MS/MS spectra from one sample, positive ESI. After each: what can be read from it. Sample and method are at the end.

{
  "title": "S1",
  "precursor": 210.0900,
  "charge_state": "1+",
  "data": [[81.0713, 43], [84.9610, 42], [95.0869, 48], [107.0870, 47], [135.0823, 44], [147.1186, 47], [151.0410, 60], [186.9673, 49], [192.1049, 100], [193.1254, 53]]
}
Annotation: Fragments with one fitting formula: 95.0869 C7H11+, 81.0713 C6H9+. Retention time: 3.1 min.

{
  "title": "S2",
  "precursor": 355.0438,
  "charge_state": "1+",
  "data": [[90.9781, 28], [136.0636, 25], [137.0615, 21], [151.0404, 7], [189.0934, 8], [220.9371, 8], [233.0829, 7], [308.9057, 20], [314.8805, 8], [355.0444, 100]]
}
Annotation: No confident match or formula. Retention time: 3.1 min.

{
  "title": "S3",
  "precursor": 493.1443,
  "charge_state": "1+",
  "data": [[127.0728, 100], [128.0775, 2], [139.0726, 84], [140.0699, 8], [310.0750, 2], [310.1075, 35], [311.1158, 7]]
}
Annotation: Ranked ion formulas (unconfirmed): C20H26N2NaO11+, score 0.12. Retention time: 3.2 min.

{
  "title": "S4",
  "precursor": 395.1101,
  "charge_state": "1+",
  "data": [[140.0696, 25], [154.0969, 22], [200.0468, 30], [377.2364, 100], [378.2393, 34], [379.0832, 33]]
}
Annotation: Tentative composition C20H20NaO7+. This scan alone may not settle the call. Retention time: 3.2 min.

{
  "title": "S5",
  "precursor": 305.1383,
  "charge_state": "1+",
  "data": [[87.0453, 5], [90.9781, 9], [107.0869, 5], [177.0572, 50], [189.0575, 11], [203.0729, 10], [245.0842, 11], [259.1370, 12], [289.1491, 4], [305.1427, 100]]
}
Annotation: Fragments with one fitting formula: 107.0869 C8H11+, 87.0453 C4H7O2+. Retention time: 3.3 min.

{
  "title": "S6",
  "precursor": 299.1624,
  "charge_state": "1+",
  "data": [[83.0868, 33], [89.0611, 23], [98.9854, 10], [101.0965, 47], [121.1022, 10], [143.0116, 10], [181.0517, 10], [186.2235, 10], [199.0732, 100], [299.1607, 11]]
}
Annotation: Peaks explained: 199.0732 C6H16O5P+, 101.0965 C6H13O+, 83.0868 C6H11+. [M+H]+ of C12H27O6P, probably Bis(2-butoxyethyl) hydrogen phosphate, CCCCOCCOP(=O)(O)OCCOCCCC. (p = 0.73). Retention time: 3.3 min.
Chance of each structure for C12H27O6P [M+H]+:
73% Bis(2-butoxyethyl) hydrogen phosphate, CCCCOCCOP(=O)(O)OCCOCCCC
27% something else

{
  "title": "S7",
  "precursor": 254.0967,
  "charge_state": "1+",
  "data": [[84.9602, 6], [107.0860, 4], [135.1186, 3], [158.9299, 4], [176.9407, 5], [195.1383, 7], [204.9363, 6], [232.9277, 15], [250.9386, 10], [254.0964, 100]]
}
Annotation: Fragments with one fitting formula: 107.0860 C8H11+. Retention time: 3.3 min.

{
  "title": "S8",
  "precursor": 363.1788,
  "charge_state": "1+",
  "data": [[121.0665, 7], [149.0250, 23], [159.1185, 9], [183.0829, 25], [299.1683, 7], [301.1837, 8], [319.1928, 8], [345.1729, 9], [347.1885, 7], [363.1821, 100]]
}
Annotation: Tentative composition C20H27O6+. The call may need more than this one scan. Retention time: 3.3 min.

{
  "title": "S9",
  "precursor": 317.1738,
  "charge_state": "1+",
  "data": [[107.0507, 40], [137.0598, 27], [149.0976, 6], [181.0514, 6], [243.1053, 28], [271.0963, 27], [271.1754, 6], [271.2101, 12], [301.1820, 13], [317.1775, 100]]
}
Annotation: Fragments with one fitting formula: 149.0976 C10H13O+. Retention time: 3.3 min.

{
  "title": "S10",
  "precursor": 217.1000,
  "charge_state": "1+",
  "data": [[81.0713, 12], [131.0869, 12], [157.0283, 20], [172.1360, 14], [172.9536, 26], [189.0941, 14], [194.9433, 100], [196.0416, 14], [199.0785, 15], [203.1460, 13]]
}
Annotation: Fragments with one fitting formula: 131.0869 C10H11+, 81.0713 C6H9+. Retention time: 3.3 min.

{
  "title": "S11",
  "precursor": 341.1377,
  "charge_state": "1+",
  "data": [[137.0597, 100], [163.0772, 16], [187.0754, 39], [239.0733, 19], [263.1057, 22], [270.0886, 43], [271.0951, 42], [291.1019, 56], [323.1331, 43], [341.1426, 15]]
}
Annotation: [M+H-H2O]+ of C20H22O6; best candidate, uncertain: pinoresinol, COc1cc(C2OCC3C(c4ccc(O)c(OC)c4)OCC23)ccc1O. (p = 0.69). Retention time: 3.3 min.
Chance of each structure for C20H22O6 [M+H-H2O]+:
69% pinoresinol, COc1cc(C2OCC3C(c4ccc(O)c(OC)c4)OCC23)ccc1O
8% COc1cc(C2c3cc(O)c(OC)cc3CC3C(O)OCC23)ccc1O
7% COc1cc(C2c3cc(O)c(OC)cc3C(O)C3COCC23)ccc1O
16% something else

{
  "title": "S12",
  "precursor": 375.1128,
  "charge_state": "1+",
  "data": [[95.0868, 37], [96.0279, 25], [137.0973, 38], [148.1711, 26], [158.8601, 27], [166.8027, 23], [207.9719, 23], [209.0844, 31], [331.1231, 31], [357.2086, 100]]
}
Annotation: Losses from the precursor: CO2 to 331.1231. Fragments with one fitting formula: 137.0973 C9H13O+, 95.0868 C7H11+. Retention time: 3.5 min.

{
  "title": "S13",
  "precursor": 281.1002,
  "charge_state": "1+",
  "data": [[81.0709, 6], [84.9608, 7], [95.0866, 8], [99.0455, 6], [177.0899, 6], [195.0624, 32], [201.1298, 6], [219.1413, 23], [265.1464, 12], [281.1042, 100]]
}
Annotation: Fragments with one fitting formula: 99.0455 C5H7O2+, 95.0866 C7H11+, 81.0709 C6H9+. Retention time: 3.5 min.

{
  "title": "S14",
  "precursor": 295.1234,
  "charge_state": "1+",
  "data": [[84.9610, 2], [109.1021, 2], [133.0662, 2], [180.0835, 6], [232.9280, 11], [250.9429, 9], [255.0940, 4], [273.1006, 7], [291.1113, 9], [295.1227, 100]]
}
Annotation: Fragments with one fitting formula: 109.1021 C8H13+. Retention time: 3.6 min.

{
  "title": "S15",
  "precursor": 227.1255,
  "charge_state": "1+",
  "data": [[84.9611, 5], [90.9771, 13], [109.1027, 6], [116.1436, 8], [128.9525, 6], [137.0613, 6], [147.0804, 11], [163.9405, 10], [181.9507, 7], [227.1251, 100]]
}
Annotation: Tentative composition C10H20NaO4+. The call may need more than this one scan. Retention time: 3.6 min.

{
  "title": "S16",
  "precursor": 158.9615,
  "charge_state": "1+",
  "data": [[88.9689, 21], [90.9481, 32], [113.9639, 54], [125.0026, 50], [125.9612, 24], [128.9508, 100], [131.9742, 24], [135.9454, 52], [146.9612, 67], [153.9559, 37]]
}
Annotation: Reads as inorganic or metal-containing ion. (p = 0.80). Retention time: 3.6 min.

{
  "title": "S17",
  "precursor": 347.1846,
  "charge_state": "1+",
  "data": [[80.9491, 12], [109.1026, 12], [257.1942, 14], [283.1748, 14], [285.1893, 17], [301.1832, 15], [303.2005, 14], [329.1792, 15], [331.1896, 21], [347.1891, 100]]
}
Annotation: Fragments with one fitting formula: 109.1026 C8H13+. Retention time: 3.6 min.

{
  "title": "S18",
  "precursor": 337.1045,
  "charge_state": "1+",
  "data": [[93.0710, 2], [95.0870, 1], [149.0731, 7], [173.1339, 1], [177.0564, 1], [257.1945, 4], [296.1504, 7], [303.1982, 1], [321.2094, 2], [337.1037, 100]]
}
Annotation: Tentative composition C18H18NaO5+. This scan alone may not settle the call. Retention time: 3.6 min.

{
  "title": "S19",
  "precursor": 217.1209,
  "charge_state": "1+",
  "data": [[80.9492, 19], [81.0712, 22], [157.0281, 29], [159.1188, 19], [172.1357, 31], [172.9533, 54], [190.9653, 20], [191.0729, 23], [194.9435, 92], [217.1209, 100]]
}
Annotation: Tentative composition C12H18NaO2+. Another ion of the same compound would help confirm this. Retention time: 3.6 min.

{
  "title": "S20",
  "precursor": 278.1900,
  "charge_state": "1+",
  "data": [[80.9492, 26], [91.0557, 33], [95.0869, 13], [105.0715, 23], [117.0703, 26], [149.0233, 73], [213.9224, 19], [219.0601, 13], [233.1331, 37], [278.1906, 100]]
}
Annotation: Losses from the precursor: C2H7N to 233.1331. Ion formula C20H24N+; adduct and structure open. Retention time: 3.7 min.

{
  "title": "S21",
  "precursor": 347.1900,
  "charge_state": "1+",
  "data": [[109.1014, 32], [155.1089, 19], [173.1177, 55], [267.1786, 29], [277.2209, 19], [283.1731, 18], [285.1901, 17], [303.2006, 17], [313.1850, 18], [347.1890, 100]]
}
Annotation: Losses from the precursor: CO2 to 303.2006, CH2O2 + H2O to 283.1731. Fragments with one fitting formula: 109.1014 C8H13+. Ranked ion formulas (unconfirmed): C17H31O5S+, score 0.12. Retention time: 3.8 min.

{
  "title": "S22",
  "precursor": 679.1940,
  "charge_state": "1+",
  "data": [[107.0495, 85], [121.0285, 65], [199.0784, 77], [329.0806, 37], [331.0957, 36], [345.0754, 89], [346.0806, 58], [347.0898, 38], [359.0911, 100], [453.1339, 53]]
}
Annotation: Likely formula C42H30O9 ([M+H]+, ion C42H31O9+). (p = 0.82). Retention time: 3.8 min.
Chance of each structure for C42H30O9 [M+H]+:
6% alpha-Viniferin, Oc1ccc(C2Oc3cc(O)cc4c3C2c2cc(O)cc3c2C(c2cc(O)cc5c2C4C(c2ccc(O)cc2)O5)C(c2ccc(O)cc2)O3)cc1
4% Oc1ccc(-c2oc3cc(O)c4c5c3c2-c2cc(O)cc(O)c2C(c2ccc(O)cc2)C5C(c2cc(O)cc(O)c2)C4c2ccc(O)cc2)cc1 (in silico)
90% something else

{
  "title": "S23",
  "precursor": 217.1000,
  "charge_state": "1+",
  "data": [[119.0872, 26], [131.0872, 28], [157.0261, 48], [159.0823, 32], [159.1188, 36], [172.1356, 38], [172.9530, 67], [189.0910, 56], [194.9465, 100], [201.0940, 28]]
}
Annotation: Not annotated. Retention time: 3.9 min.

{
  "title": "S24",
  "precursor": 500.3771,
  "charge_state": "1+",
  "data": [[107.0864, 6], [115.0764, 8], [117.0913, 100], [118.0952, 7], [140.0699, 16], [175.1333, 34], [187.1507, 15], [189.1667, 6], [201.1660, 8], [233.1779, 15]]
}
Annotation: [M+NH4]+ of C24H50O9; best candidate, uncertain: PPG (8), CC(O)COC(C)COC(C)COC(C)COC(C)COC(C)COC(C)COC(C)CO. This scan alone may not settle the call. (p = 0.53). Retention time: 3.9 min.
Chance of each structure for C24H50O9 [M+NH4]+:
53% PPG (8), CC(O)COC(C)COC(C)COC(C)COC(C)COC(C)COC(C)COC(C)CO
47% something else

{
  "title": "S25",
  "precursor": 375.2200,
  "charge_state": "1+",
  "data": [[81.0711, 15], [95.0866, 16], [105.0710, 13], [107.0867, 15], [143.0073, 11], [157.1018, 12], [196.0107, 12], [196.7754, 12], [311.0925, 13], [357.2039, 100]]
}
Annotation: Fragments with one fitting formula: 107.0867 C8H11+, 95.0866 C7H11+, 81.0711 C6H9+. Retention time: 3.9 min.

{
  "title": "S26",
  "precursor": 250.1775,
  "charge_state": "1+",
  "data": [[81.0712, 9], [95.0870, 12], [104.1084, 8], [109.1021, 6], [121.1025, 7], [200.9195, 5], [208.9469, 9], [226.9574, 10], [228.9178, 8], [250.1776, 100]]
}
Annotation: Ion formula C13H25NNaO2+; adduct and structure open. Another ion of the same compound would help confirm this. Retention time: 3.9 min.

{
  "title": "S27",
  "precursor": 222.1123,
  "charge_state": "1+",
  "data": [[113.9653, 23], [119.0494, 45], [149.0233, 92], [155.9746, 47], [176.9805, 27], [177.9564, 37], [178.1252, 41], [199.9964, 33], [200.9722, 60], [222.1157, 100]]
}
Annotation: No annotation. Retention time: 4.0 min.

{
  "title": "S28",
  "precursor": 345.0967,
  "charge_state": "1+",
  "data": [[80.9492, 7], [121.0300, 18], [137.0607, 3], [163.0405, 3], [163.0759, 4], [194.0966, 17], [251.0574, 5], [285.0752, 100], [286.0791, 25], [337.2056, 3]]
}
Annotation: Losses from the precursor: C2H4O2 to 285.0752. Likely formula C18H16O7 ([M+H]+, ion C18H17O7+). (p = 0.83). Retention time: 4.0 min.

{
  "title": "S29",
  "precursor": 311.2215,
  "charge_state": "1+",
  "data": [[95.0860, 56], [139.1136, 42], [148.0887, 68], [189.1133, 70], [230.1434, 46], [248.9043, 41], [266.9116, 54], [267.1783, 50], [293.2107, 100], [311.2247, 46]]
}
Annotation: Losses from the precursor: H2O to 293.2107. Likely formula C18H30O4 ([M+H]+, ion C18H31O4+). Retention time: 4.0 min.

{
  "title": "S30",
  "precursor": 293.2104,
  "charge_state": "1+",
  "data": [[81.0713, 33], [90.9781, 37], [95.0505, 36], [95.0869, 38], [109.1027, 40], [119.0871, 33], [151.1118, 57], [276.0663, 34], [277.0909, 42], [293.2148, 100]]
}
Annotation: Fragments with one fitting formula: 95.0869 C7H11+, 95.0505 C6H7O+. Retention time: 4.1 min.

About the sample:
Species named by the depositors: Homo sapiens
Acquired on: Q Exactive
Preparation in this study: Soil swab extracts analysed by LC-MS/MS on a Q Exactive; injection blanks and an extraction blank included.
Run details: health: pre rupture; material: soil beneath corpse left hip; setting: pine forest; time: 4 days since placement; treatment: corpse decomposition
Project: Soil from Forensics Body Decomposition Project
Keywords: Corpse, Swab, Decomposition
MassIVE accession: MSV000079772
